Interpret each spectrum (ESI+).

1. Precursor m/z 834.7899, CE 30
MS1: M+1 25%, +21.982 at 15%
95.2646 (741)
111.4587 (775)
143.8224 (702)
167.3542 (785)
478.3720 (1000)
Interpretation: Ion formula probably C53H104NO5+. This scan alone may not settle the call. Much of the strong signal is not assigned to this ion. RT = 21.3 min

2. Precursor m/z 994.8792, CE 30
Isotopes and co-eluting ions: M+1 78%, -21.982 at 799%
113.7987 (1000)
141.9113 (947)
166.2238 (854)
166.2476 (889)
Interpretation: Ion formula probably C64H116NO6+. This scan alone may not settle the call. Much of the strong signal is not assigned to this ion. RT = 21.3 min

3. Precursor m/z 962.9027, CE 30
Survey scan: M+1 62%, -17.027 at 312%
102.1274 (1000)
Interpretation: Ion formula probably C61H118NO6+. The selected precursor is its M+2 isotope peak. RT = 21.3 min

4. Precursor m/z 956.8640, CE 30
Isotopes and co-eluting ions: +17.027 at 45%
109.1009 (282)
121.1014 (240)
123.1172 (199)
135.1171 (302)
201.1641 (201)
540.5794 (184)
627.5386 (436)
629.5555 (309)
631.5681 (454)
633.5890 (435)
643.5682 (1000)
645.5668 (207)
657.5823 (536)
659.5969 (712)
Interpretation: Fragments: 659.5969 C43H79O4+, 657.5823 C43H77O4+. Composition C61H114NO6+; not identified further. RT = 21.3 min

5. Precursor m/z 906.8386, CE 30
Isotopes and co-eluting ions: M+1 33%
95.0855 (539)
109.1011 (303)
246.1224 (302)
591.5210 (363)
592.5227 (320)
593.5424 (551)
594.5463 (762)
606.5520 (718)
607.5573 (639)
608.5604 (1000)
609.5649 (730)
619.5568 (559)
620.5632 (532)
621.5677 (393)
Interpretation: Composition C57H110NO6+; not identified further. The selected precursor is its M+2 isotope peak. RT = 21.4 min

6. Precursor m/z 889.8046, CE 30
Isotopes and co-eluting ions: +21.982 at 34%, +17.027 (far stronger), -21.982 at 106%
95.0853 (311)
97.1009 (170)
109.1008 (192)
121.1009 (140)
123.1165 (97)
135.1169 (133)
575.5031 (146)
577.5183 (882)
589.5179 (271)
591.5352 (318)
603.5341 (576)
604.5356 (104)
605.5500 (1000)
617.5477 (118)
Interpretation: Ion formula probably C56H106NO6+. RT = 21.4 min

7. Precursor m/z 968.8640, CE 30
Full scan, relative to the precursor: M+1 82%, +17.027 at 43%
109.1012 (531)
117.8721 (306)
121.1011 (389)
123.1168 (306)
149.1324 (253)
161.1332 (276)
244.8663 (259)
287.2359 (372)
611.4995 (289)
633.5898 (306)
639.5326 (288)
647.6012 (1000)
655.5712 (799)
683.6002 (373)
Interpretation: Main product ions: 121.1011 C9H13+, 109.1012 C8H13+. Composition C62H114NO6+; not identified further. RT = 21.4 min

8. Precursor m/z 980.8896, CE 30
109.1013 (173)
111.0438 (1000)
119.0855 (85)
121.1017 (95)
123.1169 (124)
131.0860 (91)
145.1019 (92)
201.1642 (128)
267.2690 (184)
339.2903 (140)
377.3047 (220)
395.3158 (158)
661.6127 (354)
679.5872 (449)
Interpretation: Fragments with one fitting formula: 123.1169 C9H15+, 119.0855 C9H11+, 111.0438 C6H7O2+, 109.1013 C8H13+. RT = 21.4 min

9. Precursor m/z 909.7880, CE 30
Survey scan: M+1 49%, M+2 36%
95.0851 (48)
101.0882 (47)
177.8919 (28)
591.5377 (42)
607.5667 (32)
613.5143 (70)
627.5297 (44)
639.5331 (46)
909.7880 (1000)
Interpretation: Assigned ions: 627.5297 C39H72NaO4+, 613.5143 C38H70NaO4+, 95.0851 C7H11+. Likely formula C57H106O6 ([M+Na]+, ion C57H106NaO6+). RT = 21.4 min

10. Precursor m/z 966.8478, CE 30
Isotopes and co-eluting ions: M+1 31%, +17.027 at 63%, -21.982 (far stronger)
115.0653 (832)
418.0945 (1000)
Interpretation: Ion formula probably C62H112NO6+. This scan alone may not settle the call. Much of the strong signal is not assigned to this ion. RT = 21.4 min

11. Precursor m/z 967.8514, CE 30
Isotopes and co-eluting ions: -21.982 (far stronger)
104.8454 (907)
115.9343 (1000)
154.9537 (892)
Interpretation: Ion formula probably C62H112NO6+. The selected precursor is its M+1 isotope peak. RT = 21.4 min

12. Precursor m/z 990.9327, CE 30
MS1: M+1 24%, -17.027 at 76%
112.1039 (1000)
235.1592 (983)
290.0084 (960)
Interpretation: Ion formula probably C63H122NO6+. The selected precursor is its M+2 isotope peak. RT = 21.4 min

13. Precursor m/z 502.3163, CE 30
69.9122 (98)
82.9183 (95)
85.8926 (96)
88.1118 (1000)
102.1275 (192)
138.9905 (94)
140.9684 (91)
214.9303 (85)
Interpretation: Fragments with one fitting formula: 102.1275 C6H16N+, 88.1118 C5H14N+. Tentative formulas, best first: C29H44NO6+ 0.31. RT = 21.4 min

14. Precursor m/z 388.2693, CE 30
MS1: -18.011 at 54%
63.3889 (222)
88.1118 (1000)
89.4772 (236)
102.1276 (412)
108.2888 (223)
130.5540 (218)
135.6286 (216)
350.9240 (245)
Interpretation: Ion formula probably C20H38NO6+. This scan alone may not settle the call. RT = 21.4 min

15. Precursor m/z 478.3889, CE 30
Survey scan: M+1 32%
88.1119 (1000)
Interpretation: Composition C29H52NO4+; not identified further. This scan alone may not settle the call. RT = 21.4 min

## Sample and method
Source: Caenorhabditis elegans
MS platform: Thermo Orbitrap ID-X Tribrid
Study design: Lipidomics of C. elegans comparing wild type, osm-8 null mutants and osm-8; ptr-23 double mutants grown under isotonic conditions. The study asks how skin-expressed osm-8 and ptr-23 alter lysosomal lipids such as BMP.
Medium: NGM plates with OP50, 51 mM NaCl
Method: positive mode lipidomics, C18
Material: whole worms (day 1 adults)
Time: day 1 adult
Genotype: osm-8(dr170) mutant
Project: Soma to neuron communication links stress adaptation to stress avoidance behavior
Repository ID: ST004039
